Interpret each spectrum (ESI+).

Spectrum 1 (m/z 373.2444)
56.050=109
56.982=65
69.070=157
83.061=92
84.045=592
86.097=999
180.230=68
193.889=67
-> Low-mass fragments fit 84.045 C4H6NO+, 83.061 C4H7N2+, 69.070 C5H9+, 56.050 C3H6N+. RT 14.1 min.

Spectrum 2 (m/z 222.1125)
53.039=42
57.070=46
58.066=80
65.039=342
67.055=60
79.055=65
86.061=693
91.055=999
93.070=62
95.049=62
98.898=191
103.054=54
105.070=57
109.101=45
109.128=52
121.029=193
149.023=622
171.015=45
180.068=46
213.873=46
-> C12H16NO3+; most likely C12H15NO3 as [M+H]+. No structure assigned. Confidence 0.78. RT 14.1 min.
Peak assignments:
  53.039 C4H5+
  57.070 C4H9+
  58.066 C3H8N+
  65.039 C5H5+
  67.055 C5H7+
  79.055 C6H7+
  86.061 C4H8NO+
  91.055 C7H7+
  93.070 C7H9+
  95.049 C6H7O+
  103.054 C8H7+
  105.070 C8H9+
  109.101 C8H13+
  121.029 C7H5O2+
  149.023 C8H5O3+ (C4H11N lost)

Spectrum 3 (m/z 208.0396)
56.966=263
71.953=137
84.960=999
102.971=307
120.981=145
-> Likely inorganic or metal-containing ion. Confidence 0.80. RT 14.1 min.

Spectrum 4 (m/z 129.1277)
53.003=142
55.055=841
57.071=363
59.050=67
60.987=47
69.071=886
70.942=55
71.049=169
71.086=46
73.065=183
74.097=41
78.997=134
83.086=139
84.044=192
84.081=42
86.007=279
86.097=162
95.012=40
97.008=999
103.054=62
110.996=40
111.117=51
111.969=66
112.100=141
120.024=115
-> Precursor loses C2H6O to 83.086, C4H8 to 73.065. Low-mass fragments fit 111.117 C8H15+, 86.097 C5H12N+, 83.086 C6H11+, 73.065 C4H9O+, 71.049 C4H7O+, 59.050 C3H7O+. RT 14.1 min.

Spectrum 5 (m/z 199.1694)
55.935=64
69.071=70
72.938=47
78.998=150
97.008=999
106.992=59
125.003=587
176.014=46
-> Composition C12H23O2+; not identified further. Another ion of the same compound would help confirm this. Much of the strong signal is not assigned to this ion. RT 14.1 min.

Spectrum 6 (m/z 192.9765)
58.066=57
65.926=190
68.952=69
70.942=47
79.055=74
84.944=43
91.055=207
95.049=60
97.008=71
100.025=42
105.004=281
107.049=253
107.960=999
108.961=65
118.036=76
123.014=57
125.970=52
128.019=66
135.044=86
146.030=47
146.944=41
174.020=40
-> Not annotated. RT 14.2 min.

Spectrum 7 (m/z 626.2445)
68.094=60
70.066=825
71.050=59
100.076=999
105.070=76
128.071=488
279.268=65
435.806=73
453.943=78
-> Low-mass fragments fit 128.071 C6H10NO2+, 105.070 C8H9+, 100.076 C5H10NO+. RT 14.2 min.

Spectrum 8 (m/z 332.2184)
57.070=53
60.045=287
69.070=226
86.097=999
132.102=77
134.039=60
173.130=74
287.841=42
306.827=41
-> Tentative composition C15H30N3O5+. Confidence 0.80. RT 14.2 min.
Peak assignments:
  57.070 C4H9+
  60.045 C2H6NO+
  69.070 C5H9+
  86.097 C5H12N+
  132.102 C6H14NO2+
  173.130 C8H17N2O2+
Candidates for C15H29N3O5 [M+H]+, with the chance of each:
  Leu-Ser-Ile, CCC(C)C(NC(=O)C(CO)NC(=O)C(N)CC(C)C)C(=O)O 16%
  Ser-Ile-Ile, CCC(C)C(NC(=O)C(NC(=O)C(N)CO)C(C)CC)C(=O)O 9%
  Ser-Leu-Ile, CCC(C)C(NC(=O)C(CC(C)C)NC(=O)C(N)CO)C(=O)O 8%
  Ser-Ile-Leu, CCC(C)C(NC(=O)C(N)CO)C(=O)NC(CC(C)C)C(=O)O 6%
  Leu-Ile-Ser, CCC(C)C(NC(=O)C(N)CC(C)C)C(=O)NC(CO)C(=O)O 6%
  other 55%

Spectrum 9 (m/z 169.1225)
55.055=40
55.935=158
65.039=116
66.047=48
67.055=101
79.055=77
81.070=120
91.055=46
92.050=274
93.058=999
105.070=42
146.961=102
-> C10H17O2+; most likely C10H16O2 as [M+H]+. No structure assigned. Much of the strong signal is not assigned to this ion. RT 14.2 min.

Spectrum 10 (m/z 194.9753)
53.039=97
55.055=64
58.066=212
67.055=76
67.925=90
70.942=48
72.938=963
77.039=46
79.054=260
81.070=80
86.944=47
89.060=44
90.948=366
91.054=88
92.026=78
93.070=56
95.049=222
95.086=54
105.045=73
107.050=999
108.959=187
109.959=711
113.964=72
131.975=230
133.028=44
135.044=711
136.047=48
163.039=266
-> No confident match or formula. RT 14.3 min.

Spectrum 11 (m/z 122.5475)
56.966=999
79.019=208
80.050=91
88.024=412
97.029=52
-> No annotation. RT 14.3 min.

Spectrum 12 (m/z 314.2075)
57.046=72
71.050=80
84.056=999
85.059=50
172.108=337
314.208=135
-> C15H28N3O4+; most likely C15H27N3O4 as [M+H]+. No structure assigned. Confidence 0.71. RT 14.4 min.
Peak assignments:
  57.046 C2H5N2+
  71.050 C4H7O+
  84.056 C3H6N3+
  172.108 C7H14N3O2+
  314.208 C15H28N3O4+ precursor
Candidates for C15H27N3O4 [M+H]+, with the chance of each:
  CC(C)=CCCC(C(=O)O)C1CN(CC(O)CCO)C(=N)N1 45%
  CC(C)CC1CC(C(=O)O)C2CN(CC(O)CCO)C(=N)N12 (in silico) 3%
  other 52%

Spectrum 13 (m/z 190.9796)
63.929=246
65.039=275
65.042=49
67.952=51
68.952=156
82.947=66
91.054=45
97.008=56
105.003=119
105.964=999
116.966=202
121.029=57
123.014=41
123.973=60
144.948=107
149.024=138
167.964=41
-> Probably not a sample metabolite as such: calcium adduct ion, CaC3H7N2O3S+. Confidence 0.53. RT 14.4 min.

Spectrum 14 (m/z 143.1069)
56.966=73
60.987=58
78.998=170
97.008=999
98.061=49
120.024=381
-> Tentative composition C8H15O2+. The call may need more than this one scan. Much of the strong signal is not assigned to this ion. RT 14.4 min.

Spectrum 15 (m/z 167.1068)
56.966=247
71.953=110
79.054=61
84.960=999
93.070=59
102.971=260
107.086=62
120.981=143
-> Tentative composition C10H15O2+. The call may need more than this one scan. Much of the strong signal is not assigned to this ion. RT 14.4 min.

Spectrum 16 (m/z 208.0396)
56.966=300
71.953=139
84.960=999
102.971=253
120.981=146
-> Likely inorganic or metal-containing ion. Confidence 0.80. RT 14.4 min.

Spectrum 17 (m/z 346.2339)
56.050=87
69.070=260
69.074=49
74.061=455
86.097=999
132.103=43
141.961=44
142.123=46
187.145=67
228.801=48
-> [M+H]+ of C16H31N3O5; a weak lead is Thr-Leu-Ile, CCC(C)C(NC(=O)C(CC(C)C)NC(=O)C(N)C(C)O)C(=O)O or something close to it. Confidence 0.51. RT 14.5 min.
Peak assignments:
  56.050 C3H6N+
  69.070 C5H9+
  74.061 C3H8NO+
  86.097 C5H12N+
  132.103 C6H14NO2+
  142.123 C8H16NO+
  187.145 C9H19N2O2+

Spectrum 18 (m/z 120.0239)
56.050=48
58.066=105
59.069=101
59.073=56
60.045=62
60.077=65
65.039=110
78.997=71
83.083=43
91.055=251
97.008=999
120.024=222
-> Low-mass fragments fit 60.045 C2H6NO+. RT 14.5 min.

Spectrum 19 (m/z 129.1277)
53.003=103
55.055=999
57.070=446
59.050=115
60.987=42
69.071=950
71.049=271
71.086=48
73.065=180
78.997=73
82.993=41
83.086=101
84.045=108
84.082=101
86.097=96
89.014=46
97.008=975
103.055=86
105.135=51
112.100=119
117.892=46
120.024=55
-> Precursor loses C2H6O to 83.086, C4H8 to 73.065. Low-mass fragments fit 86.097 C5H12N+, 83.086 C6H11+, 73.065 C4H9O+, 71.049 C4H7O+, 57.070 C4H9+. RT 14.5 min.

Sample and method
Instrument: Thermo-Fisher Q-Orbitrap MS/MS
Preparation in this study: UHPLC-Q-Exactive Orbitrap MS/MS of Chinese medicine extracts.
Study: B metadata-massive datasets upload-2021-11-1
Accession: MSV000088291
